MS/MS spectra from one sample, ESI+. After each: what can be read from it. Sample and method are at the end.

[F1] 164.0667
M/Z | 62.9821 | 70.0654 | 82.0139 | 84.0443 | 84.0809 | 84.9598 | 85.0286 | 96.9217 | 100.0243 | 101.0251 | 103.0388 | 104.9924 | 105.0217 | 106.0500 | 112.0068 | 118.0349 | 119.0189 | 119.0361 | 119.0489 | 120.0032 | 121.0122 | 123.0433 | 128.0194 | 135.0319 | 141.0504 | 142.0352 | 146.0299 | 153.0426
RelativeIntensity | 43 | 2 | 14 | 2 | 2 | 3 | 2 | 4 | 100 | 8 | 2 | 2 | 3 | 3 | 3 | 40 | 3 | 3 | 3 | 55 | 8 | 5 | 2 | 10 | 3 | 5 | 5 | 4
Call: Reads as magnesium adduct ion (MgC6H10N3O+). A better scan would help confirm this. Retention time: 15 s.

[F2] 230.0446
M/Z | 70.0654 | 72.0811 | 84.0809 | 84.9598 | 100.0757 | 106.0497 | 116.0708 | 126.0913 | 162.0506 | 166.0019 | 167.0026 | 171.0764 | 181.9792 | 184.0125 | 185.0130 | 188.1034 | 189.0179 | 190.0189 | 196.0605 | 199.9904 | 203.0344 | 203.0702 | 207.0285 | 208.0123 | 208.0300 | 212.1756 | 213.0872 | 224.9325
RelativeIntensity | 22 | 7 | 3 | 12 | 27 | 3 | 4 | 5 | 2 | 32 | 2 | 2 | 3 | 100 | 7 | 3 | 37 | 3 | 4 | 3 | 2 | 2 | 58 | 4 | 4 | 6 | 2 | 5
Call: Low-mass fragments fit 72.0811 C4H10N+, 70.0654 C4H8N+. Retention time: 17 s.

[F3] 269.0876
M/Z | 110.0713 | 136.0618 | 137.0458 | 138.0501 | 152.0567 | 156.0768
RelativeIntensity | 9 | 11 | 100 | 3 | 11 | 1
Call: Likely Inosine, O=c1nc[nH]c2c1ncn2C1OC(CO)C(O)C1O (C10H12N4O5, [M+H]+). Likely class: Purine nucleosides. Retention time: 23 s.
Assigned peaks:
- 110.0713: C5H8N3+
- 137.0458: C5H5N4O+ (piece *n1cnc2c(=O)nc[nH]c21)
Candidates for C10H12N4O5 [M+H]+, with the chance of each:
- 0.90 Inosine, O=c1nc[nH]c2c1ncn2C1OC(CO)C(O)C1O
- 0.10 not listed

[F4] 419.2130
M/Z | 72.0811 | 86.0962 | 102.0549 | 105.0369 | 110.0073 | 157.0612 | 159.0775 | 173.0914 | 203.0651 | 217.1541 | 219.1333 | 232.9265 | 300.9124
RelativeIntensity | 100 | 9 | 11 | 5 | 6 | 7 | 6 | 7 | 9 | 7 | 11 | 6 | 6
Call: C17H31N4O8+; most likely C17H30N4O8 as [M+H]+. No structure assigned. Retention time: 56 s.
Assigned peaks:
- 72.0811: C4H10N+
- 86.0962: C5H12N+
- 102.0549: C4H8NO2+
- 157.0612: C6H9N2O3+
- 173.0914: C7H13N2O3+
- 217.1541: C10H21N2O3+
- 219.1333: C9H19N2O4+

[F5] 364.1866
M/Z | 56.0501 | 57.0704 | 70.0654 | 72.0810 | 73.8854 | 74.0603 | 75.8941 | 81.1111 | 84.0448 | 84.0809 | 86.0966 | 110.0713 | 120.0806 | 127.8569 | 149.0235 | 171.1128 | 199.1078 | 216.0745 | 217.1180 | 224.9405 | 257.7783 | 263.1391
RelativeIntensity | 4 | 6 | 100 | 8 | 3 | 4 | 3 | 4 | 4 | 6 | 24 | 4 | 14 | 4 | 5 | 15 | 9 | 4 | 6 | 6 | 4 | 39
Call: Likely Thr-Pro-Phe, CC(O)C(N)C(=O)N1CCCC1C(=O)NC(Cc1ccccc1)C(=O)O or a close isomer (C18H25N3O5, [M+H]+). Likely class: Polypeptides. Retention time: 141 s.
Assigned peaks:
- 57.0704: C4H9+
- 70.0654: C4H8N+
- 72.0810: C4H10N+
- 74.0603: C3H8NO+
- 84.0448: C4H6NO+
- 84.0809: C5H10N+
- 86.0966: C5H12N+
- 110.0713: C5H8N3+
- 120.0806: C8H10N+
- 149.0235: C8H5O3+
- 171.1128: C8H15N2O2+
- 199.1078: C9H15N2O3+
- 217.1180: C9H17N2O4+
- 263.1391: C14H19N2O3+
Candidates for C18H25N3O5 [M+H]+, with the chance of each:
- 0.72 Thr-Pro-Phe, CC(O)C(N)C(=O)N1CCCC1C(=O)NC(Cc1ccccc1)C(=O)O
- 0.28 not listed

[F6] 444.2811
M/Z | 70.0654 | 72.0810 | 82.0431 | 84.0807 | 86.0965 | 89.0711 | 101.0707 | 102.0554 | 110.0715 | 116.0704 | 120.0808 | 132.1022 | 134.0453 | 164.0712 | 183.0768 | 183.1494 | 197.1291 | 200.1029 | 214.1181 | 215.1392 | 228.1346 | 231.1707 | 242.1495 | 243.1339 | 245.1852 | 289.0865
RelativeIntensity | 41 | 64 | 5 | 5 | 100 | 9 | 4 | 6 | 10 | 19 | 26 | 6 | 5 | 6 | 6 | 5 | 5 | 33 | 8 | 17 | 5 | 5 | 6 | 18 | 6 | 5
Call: C20H38N5O6+; most likely C20H37N5O6 as [M+H]+. No structure assigned. Retention time: 157 s.
Assigned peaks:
- 70.0654: C4H8N+
- 72.0810: C4H10N+
- 84.0807: C5H10N+
- 86.0965: C5H12N+
- 89.0711: C3H9N2O+
- 102.0554: C4H8NO2+
- 110.0715: C5H8N3+
- 116.0704: C5H10NO2+
- 120.0808: C8H10N+
- 132.1022: C6H14NO2+
- 164.0712: C9H10NO2+
- 183.0768: C8H11N2O3+
- 183.1494: C10H19N2O+
- 197.1291: C10H17N2O2+
- 200.1029: C8H14N3O3+
- 214.1181: C9H16N3O3+
- 215.1392: C10H19N2O3+
- 228.1346: C10H18N3O3+
- 231.1707: C11H23N2O3+
- 242.1495: C11H20N3O3+
- 243.1339: C11H19N2O4+
- 245.1852: C12H25N2O3+

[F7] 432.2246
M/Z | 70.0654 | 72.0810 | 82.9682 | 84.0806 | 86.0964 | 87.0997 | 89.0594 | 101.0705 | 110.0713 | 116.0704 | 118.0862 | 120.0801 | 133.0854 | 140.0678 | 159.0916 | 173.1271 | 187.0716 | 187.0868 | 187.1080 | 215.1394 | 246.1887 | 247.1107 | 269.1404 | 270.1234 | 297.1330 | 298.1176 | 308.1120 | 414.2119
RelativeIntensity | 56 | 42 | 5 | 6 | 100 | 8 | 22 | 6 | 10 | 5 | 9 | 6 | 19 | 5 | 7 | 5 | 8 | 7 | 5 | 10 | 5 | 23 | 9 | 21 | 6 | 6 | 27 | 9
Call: Best ion formula, uncertain: C21H30N5O5+. This spectrum alone may not be enough to confirm it. Retention time: 162 s.
Assigned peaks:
- 70.0654: C4H8N+
- 72.0810: C4H10N+
- 84.0806: C5H10N+
- 86.0964: C5H12N+
- 101.0705: C4H9N2O+
- 110.0713: C5H8N3+
- 116.0704: C5H10NO2+
- 118.0862: C5H12NO2+
- 120.0801: C8H10N+
- 159.0916: C10H11N2+
- 187.0716: C7H11N2O4+
- 187.0868: C11H11N2O+
- 187.1080: C8H15N2O3+
- 215.1394: C10H19N2O3+
- 269.1404: C15H17N4O+
- 270.1234: C15H16N3O2+
- 298.1176: C16H16N3O3+
- 308.1120: C13H16N4O5+•
- 414.2119: C21H28N5O4+

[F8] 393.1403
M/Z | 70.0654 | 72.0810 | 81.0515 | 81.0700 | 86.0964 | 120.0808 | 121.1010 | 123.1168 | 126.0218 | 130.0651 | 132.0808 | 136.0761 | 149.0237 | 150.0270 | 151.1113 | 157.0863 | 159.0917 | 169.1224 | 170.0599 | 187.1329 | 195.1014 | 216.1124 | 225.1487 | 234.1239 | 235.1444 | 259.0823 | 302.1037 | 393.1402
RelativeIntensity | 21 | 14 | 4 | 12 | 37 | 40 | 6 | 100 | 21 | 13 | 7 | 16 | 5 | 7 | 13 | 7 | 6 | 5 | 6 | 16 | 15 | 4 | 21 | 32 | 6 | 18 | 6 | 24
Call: C17H21N4O7+; most likely C17H20N4O7 as [M+H]+. No structure assigned. Likely class: Pteridines and derivatives. A better scan would help confirm this. Retention time: 170 s.
Assigned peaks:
- 70.0654: C4H8N+
- 72.0810: C4H10N+
- 81.0700: C6H9+
- 86.0964: C5H12N+
- 120.0808: C8H10N+
- 121.1010: C9H13+
- 123.1168: C9H15+
- 130.0651: C9H8N+
- 132.0808: C9H10N+
- 136.0761: C8H10NO+
- 149.0237: C8H5O3+
- 151.1113: C10H15O+
- 157.0863: C8H13O3+
- 159.0917: C10H11N2+
- 169.1224: C10H17O2+
- 170.0599: C11H8NO+
- 195.1014: C11H15O3+
- 216.1124: C12H14N3O+
- 234.1239: C12H16N3O2+
- 235.1444: C13H19N2O2+
- 259.0823: C12H11N4O3+
- 393.1402: C17H21N4O7+ (precursor)
Candidates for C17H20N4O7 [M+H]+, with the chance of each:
- 0.15 Cc1cc2nc3c(=O)[nH]c(=O)nc-3n(CC(O)C(O)C(O)CO)c2cc1CO
- 0.13 Riboflavol, Cc1cc2nc3c(=O)n(O)c(=O)nc-3n(CC(O)C(O)C(O)CO)c2cc1C
- 0.07 Cc1cc2c(nc3c(=O)[nH]c(=O)nc-3n2CC(O)C(O)C(O)CO)c(O)c1C (in silico)
- 0.04 Cc1cc2c(cc1C)[n+]([O-])c1c(=O)[nH]c(=O)nc-1n2CC(O)C(O)C(O)CO
- 0.03 Cc1cc2nc3c(=O)[nH]c(=O)nc-3n(CC(O)C(O)C(O)CO)c2c(O)c1C (in silico)
- 0.58 not listed

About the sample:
Source: Mus musculus
Acquired on: Q Exactive
Study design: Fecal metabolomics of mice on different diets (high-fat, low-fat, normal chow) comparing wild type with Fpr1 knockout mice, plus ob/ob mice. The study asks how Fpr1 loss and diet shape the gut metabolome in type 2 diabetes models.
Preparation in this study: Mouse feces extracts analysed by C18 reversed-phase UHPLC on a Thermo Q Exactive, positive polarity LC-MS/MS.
Medium: high-fat diet
Material: feces
Dataset: SEED - Fpr1
